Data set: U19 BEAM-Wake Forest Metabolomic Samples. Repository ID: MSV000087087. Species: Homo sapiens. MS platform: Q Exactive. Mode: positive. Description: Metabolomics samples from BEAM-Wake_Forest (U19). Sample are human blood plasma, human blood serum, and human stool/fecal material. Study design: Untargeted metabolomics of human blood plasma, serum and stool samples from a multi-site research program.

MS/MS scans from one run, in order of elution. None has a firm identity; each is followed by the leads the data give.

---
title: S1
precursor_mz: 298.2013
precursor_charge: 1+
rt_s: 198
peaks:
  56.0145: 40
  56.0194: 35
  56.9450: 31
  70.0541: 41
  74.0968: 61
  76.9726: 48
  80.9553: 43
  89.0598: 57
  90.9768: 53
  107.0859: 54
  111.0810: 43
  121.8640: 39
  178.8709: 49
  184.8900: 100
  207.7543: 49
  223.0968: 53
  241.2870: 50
Ion formula probably C16H28NO4+. Much of the strong signal is not assigned to this ion.

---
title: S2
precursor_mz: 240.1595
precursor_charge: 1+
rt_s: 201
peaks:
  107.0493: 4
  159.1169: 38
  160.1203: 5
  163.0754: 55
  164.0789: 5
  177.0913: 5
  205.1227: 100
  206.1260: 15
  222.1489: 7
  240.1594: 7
[M+NH4]+ of C13H18O3, probably 2-Hydroxyibuprofen, CC(C(=O)O)c1ccc(CC(C)(C)O)cc1. Class: Phenylpropanoic acids. (p = 0.82).
Annotated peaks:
- 240.1594 = precursor
- 222.1489 = C13H20NO2+ (loss of H2O)
- 205.1227 = C13H17O2+ (loss of H2O + NH3)
- 177.0913 = C11H13O2+ (loss of C2H9NO)
- 163.0754 = C10H11O2+ (piece *Cc1ccc(C(C)C(=O)O)cc1)
- 159.1169 = C12H15+ (loss of CH7NO3)
- 107.0493 = C7H7O+ (loss of C6H15NO2)
Candidates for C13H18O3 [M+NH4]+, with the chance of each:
- 2-Hydroxyibuprofen, CC(C(=O)O)c1ccc(CC(C)(C)O)cc1 0.82
- other 0.18

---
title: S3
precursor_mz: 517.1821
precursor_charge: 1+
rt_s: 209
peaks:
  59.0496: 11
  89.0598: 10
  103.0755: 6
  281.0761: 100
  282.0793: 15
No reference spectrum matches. No formula scored well. Small ions: 103.0755 C5H11O2+, 89.0598 C4H9O2+, 59.0496 C3H7O+.

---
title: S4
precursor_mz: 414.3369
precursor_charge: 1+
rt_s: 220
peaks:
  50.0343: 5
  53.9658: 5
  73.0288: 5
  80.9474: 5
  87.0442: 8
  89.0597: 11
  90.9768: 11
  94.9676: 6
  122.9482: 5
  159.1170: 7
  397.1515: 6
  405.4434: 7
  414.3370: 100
Ion formula C27H44NO2+; adduct and structure open.

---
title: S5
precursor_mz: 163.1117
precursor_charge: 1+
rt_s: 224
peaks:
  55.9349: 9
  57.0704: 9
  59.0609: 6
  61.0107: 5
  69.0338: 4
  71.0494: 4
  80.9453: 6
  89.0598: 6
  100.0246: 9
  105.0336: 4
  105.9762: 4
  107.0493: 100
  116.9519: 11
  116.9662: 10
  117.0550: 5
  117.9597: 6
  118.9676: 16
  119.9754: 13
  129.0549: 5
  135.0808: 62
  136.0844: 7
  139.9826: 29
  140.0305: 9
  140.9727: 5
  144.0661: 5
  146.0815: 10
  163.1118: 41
C11H15O+; most likely C11H14O as [M+H]+. No structure assigned. (p = 0.85).
Annotated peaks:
- 163.1118 = precursor
- 135.0808 = C9H11O+ (loss of C2H4)
- 107.0493 = C7H7O+ (loss of C4H8)
- 105.0336 = C7H5O+ (loss of C4H10)
- 71.0494 = C4H7O+ (loss of C7H8)
- 69.0338 = C4H5O+ (loss of C7H10)
- 57.0704 = C4H9+ (loss of C7H6O)

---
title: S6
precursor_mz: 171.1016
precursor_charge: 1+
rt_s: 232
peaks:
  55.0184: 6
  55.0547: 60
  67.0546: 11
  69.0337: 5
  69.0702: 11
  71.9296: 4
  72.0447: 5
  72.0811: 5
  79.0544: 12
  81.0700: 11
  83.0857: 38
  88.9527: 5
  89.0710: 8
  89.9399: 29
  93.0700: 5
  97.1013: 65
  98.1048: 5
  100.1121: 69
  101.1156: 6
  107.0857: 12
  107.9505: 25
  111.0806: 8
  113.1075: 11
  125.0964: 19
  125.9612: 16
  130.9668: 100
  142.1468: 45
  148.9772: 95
C9H15O3+; most likely C9H14O3 as [M+H]+. No structure assigned. Much of the strong signal is not assigned to this ion.

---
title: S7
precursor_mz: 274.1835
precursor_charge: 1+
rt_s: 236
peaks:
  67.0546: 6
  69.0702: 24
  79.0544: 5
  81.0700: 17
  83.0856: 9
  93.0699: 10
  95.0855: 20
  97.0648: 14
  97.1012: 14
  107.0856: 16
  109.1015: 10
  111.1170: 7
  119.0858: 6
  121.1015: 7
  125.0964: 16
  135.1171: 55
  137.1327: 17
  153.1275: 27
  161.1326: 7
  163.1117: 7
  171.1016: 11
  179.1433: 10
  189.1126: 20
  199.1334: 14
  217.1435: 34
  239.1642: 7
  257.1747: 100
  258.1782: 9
Ion formula C14H28NO2S+; adduct and structure open. A better scan would help confirm this. (p = 0.91).
Annotated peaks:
- 179.1433 = C12H19O+ (loss of C2H9NOS)
- 163.1117 = C11H15O+ (loss of C3H13NOS)
- 161.1326 = C12H17+ (loss of C2H11NO2S)
- 153.1275 = C10H17O+ (loss of C4H11NOS)
- 137.1327 = C10H17+ (loss of C4H11NO2S)
- 135.1171 = C10H15+ (loss of C4H13NO2S)
- 125.0964 = C8H13O+ (loss of C6H15NOS)
- 121.1015 = C9H13+ (loss of C5H15NO2S)
- 119.0858 = C9H11+ (loss of C5H17NO2S)
- 111.1170 = C8H15+ (loss of C6H13NO2S)
- 109.1015 = C8H13+ (loss of C6H15NO2S)
- 107.0856 = C8H11+ (loss of C6H17NO2S)
- 97.1012 = C7H13+ (loss of C7H15NO2S)
- 97.0648 = C6H9O+ (loss of C8H19NOS)
- 95.0855 = C7H11+ (loss of C7H17NO2S)
- 93.0699 = C7H9+ (loss of C7H19NO2S)
- 83.0856 = C6H11+ (loss of C8H17NO2S)
- 81.0700 = C6H9+ (loss of C8H19NO2S)
- 79.0544 = C6H7+ (loss of C8H21NO2S)
- 69.0702 = C5H9+
- 67.0546 = C5H7+

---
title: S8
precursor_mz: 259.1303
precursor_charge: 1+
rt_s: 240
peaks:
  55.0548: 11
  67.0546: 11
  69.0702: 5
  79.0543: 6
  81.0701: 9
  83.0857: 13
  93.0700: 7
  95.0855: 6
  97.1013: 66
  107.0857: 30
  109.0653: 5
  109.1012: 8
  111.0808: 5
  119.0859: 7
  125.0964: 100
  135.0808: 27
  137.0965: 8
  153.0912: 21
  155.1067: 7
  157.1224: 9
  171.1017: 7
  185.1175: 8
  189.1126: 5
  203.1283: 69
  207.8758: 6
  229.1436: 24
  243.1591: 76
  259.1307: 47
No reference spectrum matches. No formula scored well. Small ions: 171.1017 C9H15O3+, 157.1224 C9H17O2+, 155.1067 C9H15O2+, 153.0912 C9H13O2+, 137.0965 C9H13O+, 135.0808 C9H11O+, 125.0964 C8H13O+, 119.0859 C9H11+, 111.0808 C7H11O+, 109.1012 C8H13+, 107.0857 C8H11+, 97.1013 C7H13+, 95.0855 C7H11+, 93.0700 C7H9+, 83.0857 C6H11+, 81.0701 C6H9+, 79.0543 C6H7+, 69.0702 C5H9+, 67.0546 C5H7+, 55.0548 C4H7+.

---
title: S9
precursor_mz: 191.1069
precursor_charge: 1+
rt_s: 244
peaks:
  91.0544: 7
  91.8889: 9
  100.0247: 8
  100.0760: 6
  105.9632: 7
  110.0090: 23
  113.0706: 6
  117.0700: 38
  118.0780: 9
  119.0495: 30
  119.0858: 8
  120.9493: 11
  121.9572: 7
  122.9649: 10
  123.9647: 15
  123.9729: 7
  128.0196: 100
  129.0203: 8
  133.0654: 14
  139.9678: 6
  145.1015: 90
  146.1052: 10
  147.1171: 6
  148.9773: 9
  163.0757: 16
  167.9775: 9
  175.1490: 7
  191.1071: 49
Ion formula C12H15O2+; adduct and structure open. (p = 1.00).
Annotated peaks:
- 191.1071 = precursor
- 163.0757 = C10H11O2+ (loss of C2H4)
- 147.1171 = C11H15+ (loss of CO2)
- 145.1015 = C11H13+ (loss of CH2O2)
- 133.0654 = C9H9O+ (loss of C3H6O)
- 119.0858 = C9H11+ (loss of C3H4O2)
- 119.0495 = C8H7O+ (loss of C4H8O)
- 117.0700 = C9H9+ (loss of C3H6O2)
- 91.0544 = C7H7+ (loss of C5H8O2)

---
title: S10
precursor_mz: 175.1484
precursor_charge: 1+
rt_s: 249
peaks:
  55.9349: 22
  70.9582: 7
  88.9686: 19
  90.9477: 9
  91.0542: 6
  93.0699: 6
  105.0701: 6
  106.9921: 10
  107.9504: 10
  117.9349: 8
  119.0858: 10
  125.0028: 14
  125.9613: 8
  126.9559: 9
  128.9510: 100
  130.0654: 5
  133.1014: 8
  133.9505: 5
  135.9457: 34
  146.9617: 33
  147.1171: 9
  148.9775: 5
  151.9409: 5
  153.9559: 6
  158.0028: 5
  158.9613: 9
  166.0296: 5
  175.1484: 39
Ion formula C13H19+; adduct and structure open. A better scan would help confirm this. Much of the strong signal is not assigned to this ion.

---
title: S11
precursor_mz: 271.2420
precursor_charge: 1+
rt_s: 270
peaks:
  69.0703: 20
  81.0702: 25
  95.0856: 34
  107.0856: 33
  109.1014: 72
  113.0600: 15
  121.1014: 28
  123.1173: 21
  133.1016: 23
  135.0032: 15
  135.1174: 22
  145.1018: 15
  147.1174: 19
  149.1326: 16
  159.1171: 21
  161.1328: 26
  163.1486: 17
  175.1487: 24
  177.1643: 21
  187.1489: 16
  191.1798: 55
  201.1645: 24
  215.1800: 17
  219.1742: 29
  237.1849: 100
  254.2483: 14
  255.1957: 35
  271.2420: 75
Ion formula C20H31+; adduct and structure open. (p = 0.99).
Annotated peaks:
- 271.2420 = precursor
- 215.1800 = C16H23+ (loss of C4H8)
- 201.1645 = C15H21+ (loss of C5H10)
- 191.1798 = C14H23+ (loss of C6H8)
- 187.1489 = C14H19+ (loss of C6H12)
- 177.1643 = C13H21+ (loss of C7H10)
- 175.1487 = C13H19+ (loss of C7H12)
- 163.1486 = C12H19+ (loss of C8H12)
- 161.1328 = C12H17+ (loss of C8H14)
- 159.1171 = C12H15+ (loss of C8H16)
- 149.1326 = C11H17+ (loss of C9H14)
- 147.1174 = C11H15+ (loss of C9H16)
- 145.1018 = C11H13+ (loss of C9H18)
- 135.1174 = C10H15+ (loss of C10H16)
- 133.1016 = C10H13+ (loss of C10H18)
- 123.1173 = C9H15+ (loss of C11H16)
- 121.1014 = C9H13+ (loss of C11H18)
- 109.1014 = C8H13+ (loss of C12H18)
- 107.0856 = C8H11+ (loss of C12H20)
- 95.0856 = C7H11+ (loss of C13H20)
- 81.0702 = C6H9+ (loss of C14H22)
- 69.0703 = C5H9+

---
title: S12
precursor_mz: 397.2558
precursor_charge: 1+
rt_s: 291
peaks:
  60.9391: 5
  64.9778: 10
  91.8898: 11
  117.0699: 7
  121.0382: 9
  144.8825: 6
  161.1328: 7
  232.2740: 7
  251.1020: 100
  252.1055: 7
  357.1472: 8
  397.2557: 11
Ion formula C20H38NaO6+; adduct and structure open. Another ion of the same compound would help confirm this. Much of the strong signal is not assigned to this ion.

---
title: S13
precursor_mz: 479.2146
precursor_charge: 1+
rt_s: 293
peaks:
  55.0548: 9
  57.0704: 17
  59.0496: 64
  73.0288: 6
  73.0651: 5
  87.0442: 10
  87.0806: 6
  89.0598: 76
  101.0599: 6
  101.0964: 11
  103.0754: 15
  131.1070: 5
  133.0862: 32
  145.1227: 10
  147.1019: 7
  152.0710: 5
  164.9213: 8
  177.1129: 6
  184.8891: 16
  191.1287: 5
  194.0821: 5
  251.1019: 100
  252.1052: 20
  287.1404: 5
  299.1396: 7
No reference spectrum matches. No formula scored well. Small ions: 147.1019 C7H15O3+, 145.1227 C8H17O2+, 133.0862 C6H13O3+, 131.1070 C7H15O2+, 103.0754 C5H11O2+, 101.0964 C6H13O+, 101.0599 C5H9O2+, 89.0598 C4H9O2+, 87.0806 C5H11O+, 87.0442 C4H7O2+, 73.0288 C3H5O2+, 59.0496 C3H7O+, 57.0704 C4H9+, 55.0548 C4H7+. Often a marker: 133.0862 (polyethylene glycol unit), 89.0598 (polyethylene glycol unit); isomers are possible.

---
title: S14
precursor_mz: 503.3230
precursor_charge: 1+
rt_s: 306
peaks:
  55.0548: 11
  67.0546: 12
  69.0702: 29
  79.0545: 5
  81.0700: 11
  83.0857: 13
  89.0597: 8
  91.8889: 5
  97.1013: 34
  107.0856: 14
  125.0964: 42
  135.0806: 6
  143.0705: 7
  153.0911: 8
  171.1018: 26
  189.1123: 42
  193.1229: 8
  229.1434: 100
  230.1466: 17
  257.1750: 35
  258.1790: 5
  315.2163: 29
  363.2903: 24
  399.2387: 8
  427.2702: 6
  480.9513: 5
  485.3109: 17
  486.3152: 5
C26H47O9+; most likely C26H46O9 as [M+H]+. No structure assigned. (p = 0.79).
Annotated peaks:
- 485.3109 = C26H45O8+ (loss of H2O)
- 427.2702 = C23H39O7+ (loss of C3H8O2)
- 399.2387 = C21H35O7+ (loss of C5H12O2)
- 363.2903 = C23H39O3+ (loss of C3H8O6)
- 315.2163 = C17H31O5+ (loss of C9H16O4)
- 257.1750 = C14H25O4+
- 229.1434 = C12H21O4+
- 193.1229 = C12H17O2+
- 189.1123 = C9H17O4+
- 171.1018 = C9H15O3+
- 153.0911 = C9H13O2+
- 143.0705 = C7H11O3+
- 135.0806 = C9H11O+
- 125.0964 = C8H13O+
- 107.0856 = C8H11+
- 97.1013 = C7H13+
- 89.0597 = C4H9O2+
- 83.0857 = C6H11+
- 81.0700 = C6H9+
- 79.0545 = C6H7+
- 69.0702 = C5H9+
- 67.0546 = C5H7+
- 55.0548 = C4H7+

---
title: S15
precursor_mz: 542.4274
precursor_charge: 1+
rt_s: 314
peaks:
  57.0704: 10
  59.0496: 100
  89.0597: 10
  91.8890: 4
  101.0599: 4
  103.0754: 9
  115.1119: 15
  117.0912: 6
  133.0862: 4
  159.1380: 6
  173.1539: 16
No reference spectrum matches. No formula scored well. Small ions: 173.1539 C10H21O2+, 159.1380 C9H19O2+, 117.0912 C6H13O2+, 115.1119 C7H15O+, 103.0754 C5H11O2+, 89.0597 C4H9O2+, 59.0496 C3H7O+, 57.0704 C4H9+.

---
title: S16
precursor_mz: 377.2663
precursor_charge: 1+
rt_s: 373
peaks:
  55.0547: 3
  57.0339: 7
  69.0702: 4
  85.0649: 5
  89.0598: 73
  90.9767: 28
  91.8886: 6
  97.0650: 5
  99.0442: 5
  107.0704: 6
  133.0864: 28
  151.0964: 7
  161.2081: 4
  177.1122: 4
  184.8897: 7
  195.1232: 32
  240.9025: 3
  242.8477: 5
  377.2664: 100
C21H38NaO4+; most likely C21H38O4 as [M+Na]+. No structure assigned. Another ion of the same compound would help confirm this. (p = 0.77).
Annotated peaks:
- 377.2664 = precursor
- 151.0964 = C6H15O4+
- 107.0704 = C4H11O3+
- 99.0442 = C5H7O2+
- 97.0650 = C6H9O+
- 85.0649 = C5H9O+
- 69.0702 = C5H9+
- 57.0339 = C3H5O+
- 55.0547 = C4H7+

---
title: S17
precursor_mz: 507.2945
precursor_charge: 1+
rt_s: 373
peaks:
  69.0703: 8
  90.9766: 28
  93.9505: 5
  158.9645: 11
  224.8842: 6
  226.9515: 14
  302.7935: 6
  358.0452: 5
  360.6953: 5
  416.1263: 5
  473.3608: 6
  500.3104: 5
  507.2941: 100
Ion formula probably C26H44NaO8+. Another ion of the same compound would help confirm this.

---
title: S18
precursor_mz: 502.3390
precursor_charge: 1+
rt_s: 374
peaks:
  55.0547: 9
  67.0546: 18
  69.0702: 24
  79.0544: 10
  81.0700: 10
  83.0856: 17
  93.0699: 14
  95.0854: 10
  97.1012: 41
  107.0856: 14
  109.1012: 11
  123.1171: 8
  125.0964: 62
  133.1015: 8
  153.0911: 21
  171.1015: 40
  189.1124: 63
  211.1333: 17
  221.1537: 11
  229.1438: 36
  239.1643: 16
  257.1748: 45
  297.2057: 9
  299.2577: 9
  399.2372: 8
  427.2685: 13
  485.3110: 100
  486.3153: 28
C26H48NO8+; most likely C26H44O8 as [M+NH4]+. No structure assigned. (p = 0.89).
Annotated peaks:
- 485.3110 = C26H45O8+ (loss of NH3)
- 427.2685 = C23H39O7+ (loss of C3H9NO)
- 399.2372 = C21H35O7+ (loss of C5H13NO)
- 299.2577 = C18H35O3+
- 297.2057 = C17H29O4+
- 257.1748 = C14H25O4+
- 239.1643 = C14H23O3+
- 229.1438 = C12H21O4+
- 221.1537 = C14H21O2+
- 211.1333 = C12H19O3+
- 189.1124 = C9H17O4+
- 171.1015 = C9H15O3+
- 153.0911 = C9H13O2+
- 133.1015 = C10H13+
- 125.0964 = C8H13O+
- 123.1171 = C9H15+
- 109.1012 = C8H13+
- 107.0856 = C8H11+
- 97.1012 = C7H13+
- 95.0854 = C7H11+
- 93.0699 = C7H9+
- 83.0856 = C6H11+
- 81.0700 = C6H9+
- 79.0544 = C6H7+
- 69.0702 = C5H9+
- 67.0546 = C5H7+
- 55.0547 = C4H7+

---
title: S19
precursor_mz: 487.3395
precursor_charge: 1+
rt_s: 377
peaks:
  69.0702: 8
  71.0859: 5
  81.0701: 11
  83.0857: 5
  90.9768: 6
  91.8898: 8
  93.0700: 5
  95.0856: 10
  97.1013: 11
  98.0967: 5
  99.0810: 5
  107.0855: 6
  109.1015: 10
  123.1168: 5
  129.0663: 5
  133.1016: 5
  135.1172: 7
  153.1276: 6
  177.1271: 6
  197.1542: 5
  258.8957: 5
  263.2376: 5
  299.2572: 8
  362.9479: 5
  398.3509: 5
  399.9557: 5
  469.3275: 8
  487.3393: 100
Ion formula probably C25H52KO6+. Another ion of the same compound would help confirm this. (p = 0.57).
Annotated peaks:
- 487.3393 = precursor
- 263.2376 = C18H31O+
- 197.1542 = C12H21O2+
- 177.1271 = C12H17O+
- 153.1276 = C10H17O+
- 135.1172 = C10H15+
- 133.1016 = C10H13+
- 123.1168 = C9H15+
- 109.1015 = C8H13+
- 107.0855 = C8H11+
- 99.0810 = C6H11O+
- 97.1013 = C7H13+
- 95.0856 = C7H11+
- 93.0700 = C7H9+
- 83.0857 = C6H11+
- 81.0701 = C6H9+
- 71.0859 = C5H11+
- 69.0702 = C5H9+
